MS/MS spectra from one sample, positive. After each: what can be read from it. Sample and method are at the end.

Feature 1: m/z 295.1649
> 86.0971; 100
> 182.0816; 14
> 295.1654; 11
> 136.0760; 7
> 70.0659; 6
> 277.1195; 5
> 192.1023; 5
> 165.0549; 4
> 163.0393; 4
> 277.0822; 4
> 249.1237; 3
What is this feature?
[M+H]+ of C15H22N2O4; a weak lead is H-Leu-Tyr-OH, CC(C)CC(N)C(=O)NC(Cc1ccc(O)cc1)C(=O)O or something close to it. Eluted at 6.5 min.
Peak assignments: 70.0659 = C4H8N+; 86.0971 = C5H12N+; 136.0760 = C8H10NO+; 163.0393 = C9H7O3+; 165.0549 = C9H9O3+; 182.0816 = C9H12NO3+; 192.1023 = C11H14NO2+; 295.1654 = precursor
Possible structures for C15H22N2O4 [M+H]+ (probability): H-Leu-Tyr-OH, CC(C)CC(N)C(=O)NC(Cc1ccc(O)cc1)C(=O)O (0.62); Ile-Tyr, CCC(C)C(N)C(=O)NC(Cc1ccc(O)cc1)C(=O)O (0.11); none of these (0.27)

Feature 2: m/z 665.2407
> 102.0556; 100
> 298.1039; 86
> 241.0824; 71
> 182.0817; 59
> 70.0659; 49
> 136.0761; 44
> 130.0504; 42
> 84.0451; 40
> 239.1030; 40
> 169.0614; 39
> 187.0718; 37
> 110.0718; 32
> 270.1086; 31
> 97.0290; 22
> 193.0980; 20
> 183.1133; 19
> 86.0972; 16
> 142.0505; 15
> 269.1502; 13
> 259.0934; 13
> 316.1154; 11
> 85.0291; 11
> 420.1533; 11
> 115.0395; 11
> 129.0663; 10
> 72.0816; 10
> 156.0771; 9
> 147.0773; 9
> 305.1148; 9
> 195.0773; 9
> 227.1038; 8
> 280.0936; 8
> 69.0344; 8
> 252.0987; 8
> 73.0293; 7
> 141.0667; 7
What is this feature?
Low-mass fragments fit 169.0614 C7H9N2O3+, 156.0771 C6H10N3O2+, 147.0773 C5H11N2O3+, 142.0505 C6H8NO3+, 141.0667 C6H9N2O2+, 136.0761 C8H10NO+, 130.0504 C5H8NO3+, 129.0663 C5H9N2O2+, 115.0395 C5H7O3+, 110.0718 C5H8N3+, 102.0556 C4H8NO2+, 97.0290 C5H5O2+, 86.0972 C5H12N+, 85.0291 C4H5O2+, 84.0451 C4H6NO+, 73.0293 C3H5O2+, 72.0816 C4H10N+, 70.0659 C4H8N+, 69.0344 C4H5O+. Often a marker: 136.0761 (tyrosine immonium), 110.0718 (histidine immonium), 86.0972 (leucine or isoleucine immonium); isomers are possible. Eluted at 6.5 min.

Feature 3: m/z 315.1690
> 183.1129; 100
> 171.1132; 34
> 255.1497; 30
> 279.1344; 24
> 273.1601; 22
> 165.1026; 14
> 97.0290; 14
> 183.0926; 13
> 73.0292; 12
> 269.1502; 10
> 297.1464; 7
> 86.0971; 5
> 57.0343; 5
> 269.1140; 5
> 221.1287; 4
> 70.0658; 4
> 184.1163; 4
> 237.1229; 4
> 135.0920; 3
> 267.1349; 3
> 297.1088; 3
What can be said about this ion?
Losses from the precursor: C2H2O to 273.1601, C2H4O2 to 255.1497. Low-mass fragments fit 165.1026 C9H13N2O+, 97.0290 C5H5O2+, 86.0971 C5H12N+, 73.0292 C3H5O2+. Eluted at 6.5 min.

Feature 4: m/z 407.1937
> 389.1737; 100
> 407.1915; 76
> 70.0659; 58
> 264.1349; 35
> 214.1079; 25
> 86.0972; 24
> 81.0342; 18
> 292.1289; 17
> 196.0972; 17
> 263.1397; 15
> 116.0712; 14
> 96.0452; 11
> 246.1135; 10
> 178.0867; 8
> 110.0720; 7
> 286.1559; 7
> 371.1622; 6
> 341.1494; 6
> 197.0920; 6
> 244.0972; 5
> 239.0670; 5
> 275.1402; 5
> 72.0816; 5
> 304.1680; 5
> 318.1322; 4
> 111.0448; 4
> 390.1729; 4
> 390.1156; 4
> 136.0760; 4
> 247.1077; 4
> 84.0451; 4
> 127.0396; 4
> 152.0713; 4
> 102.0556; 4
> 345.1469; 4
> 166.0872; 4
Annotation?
Low-mass fragments fit 116.0712 C5H10NO2+, 110.0720 C5H8N3+, 96.0452 C5H6NO+, 86.0972 C5H12N+, 81.0342 C5H5O+, 72.0816 C4H10N+, 70.0659 C4H8N+. Often a marker: 86.0972 (leucine or isoleucine immonium), 70.0659 (proline immonium); isomers are possible. Eluted at 6.5 min.

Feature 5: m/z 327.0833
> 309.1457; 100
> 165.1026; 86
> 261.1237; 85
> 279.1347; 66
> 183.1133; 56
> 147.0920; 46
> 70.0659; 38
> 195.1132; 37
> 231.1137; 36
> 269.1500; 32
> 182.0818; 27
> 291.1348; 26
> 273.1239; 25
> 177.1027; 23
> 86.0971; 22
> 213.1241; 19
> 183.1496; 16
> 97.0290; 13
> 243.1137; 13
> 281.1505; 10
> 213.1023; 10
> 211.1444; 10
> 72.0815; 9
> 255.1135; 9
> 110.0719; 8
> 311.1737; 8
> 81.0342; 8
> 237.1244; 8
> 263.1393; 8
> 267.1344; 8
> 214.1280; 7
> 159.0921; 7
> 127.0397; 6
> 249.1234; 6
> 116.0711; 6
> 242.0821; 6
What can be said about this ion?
Low-mass fragments fit 165.1026 C9H13N2O+, 127.0397 C6H7O3+, 116.0711 C5H10NO2+, 110.0719 C5H8N3+, 97.0290 C5H5O2+, 86.0971 C5H12N+, 81.0342 C5H5O+, 72.0815 C4H10N+, 70.0659 C4H8N+. Often a marker: 86.0971 (leucine or isoleucine immonium), 70.0659 (proline immonium); isomers are possible. Eluted at 6.6 min.

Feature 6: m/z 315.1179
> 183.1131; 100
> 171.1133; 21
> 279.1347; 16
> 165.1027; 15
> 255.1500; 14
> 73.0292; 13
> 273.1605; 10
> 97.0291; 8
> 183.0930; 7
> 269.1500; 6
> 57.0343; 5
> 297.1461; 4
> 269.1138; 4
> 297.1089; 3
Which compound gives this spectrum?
Likely formula C13H18N2O7 ([M+H]+, ion C13H19N2O7+). Eluted at 6.5 min.
Peak assignments: 57.0343 = C3H5O+; 73.0292 = C3H5O2+; 97.0291 = C5H5O2+; 165.1027 = C9H13N2O+; 171.1133 = C8H15N2O2+; 183.0930 = C12H11N2+; 183.1131 = C9H15N2O2+; 269.1138 = C12H17N2O5+ (loss of CH2O2)
Possible structures for C13H18N2O7 [M+H]+ (probability): 2-(4-ethoxy-2-nitroanilino)oxane-3,4,5-triol, CCOc1ccc(NC2OCC(O)C(O)C2O)c([N+](=O)[O-])c1 (0.28); none of these (0.72)

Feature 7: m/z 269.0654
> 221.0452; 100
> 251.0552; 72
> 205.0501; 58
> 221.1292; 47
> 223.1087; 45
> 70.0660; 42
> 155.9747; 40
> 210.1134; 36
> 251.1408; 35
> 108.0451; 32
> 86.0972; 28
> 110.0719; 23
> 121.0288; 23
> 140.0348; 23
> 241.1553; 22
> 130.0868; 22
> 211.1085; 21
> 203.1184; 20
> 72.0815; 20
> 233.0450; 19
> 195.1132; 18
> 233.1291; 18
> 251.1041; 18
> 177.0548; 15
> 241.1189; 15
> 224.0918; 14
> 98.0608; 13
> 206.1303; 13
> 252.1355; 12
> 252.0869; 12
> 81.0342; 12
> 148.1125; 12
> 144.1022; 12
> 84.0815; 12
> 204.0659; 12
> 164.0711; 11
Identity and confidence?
Losses from the precursor: H2O to 251.0552, 2 H2O to 233.0450, CH2O2 + H2O to 205.0501. Low-mass fragments fit 140.0348 C6H6NO3+, 110.0719 C5H8N3+, 108.0451 C6H6NO+, 98.0608 C5H8NO+, 81.0342 C5H5O+. Often a marker: 110.0719 (histidine immonium); isomers are possible. Eluted at 6.5 min.

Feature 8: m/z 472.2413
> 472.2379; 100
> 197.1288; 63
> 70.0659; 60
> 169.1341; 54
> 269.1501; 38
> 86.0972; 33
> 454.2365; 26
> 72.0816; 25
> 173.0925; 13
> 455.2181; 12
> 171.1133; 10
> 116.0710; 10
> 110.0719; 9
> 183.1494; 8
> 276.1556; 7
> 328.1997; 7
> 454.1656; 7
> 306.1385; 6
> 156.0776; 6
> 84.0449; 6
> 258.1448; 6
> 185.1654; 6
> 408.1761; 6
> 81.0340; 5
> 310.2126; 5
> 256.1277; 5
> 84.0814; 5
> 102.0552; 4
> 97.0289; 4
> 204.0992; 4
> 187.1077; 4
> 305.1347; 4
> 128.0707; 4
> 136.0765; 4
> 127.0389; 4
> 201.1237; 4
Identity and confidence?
Losses from the precursor: NH3 to 455.2181. Low-mass fragments fit 173.0925 C7H13N2O3+, 171.1133 C8H15N2O2+, 169.1341 C9H17N2O+, 156.0776 C6H10N3O2+, 136.0765 C8H10NO+, 116.0710 C5H10NO2+, 110.0719 C5H8N3+, 102.0552 C4H8NO2+, 97.0289 C5H5O2+, 86.0972 C5H12N+, 84.0814 C5H10N+, 84.0449 C4H6NO+, 81.0340 C5H5O+, 72.0816 C4H10N+, 70.0659 C4H8N+. Often a marker: 86.0972 (leucine or isoleucine immonium), 70.0659 (proline immonium); isomers are possible. Eluted at 6.6 min.

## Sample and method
Source given for the study: cereal vinegar sediment (food)
Instrument: Q Exactive HF-X
Preparation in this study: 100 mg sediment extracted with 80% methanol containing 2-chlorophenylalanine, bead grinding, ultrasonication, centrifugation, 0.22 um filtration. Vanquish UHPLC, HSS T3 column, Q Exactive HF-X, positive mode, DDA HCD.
Method: positive mode, HSS T3, Q Exactive HF-X
Extract: 80% methanol
Material: cereal vinegar sediment
Dataset: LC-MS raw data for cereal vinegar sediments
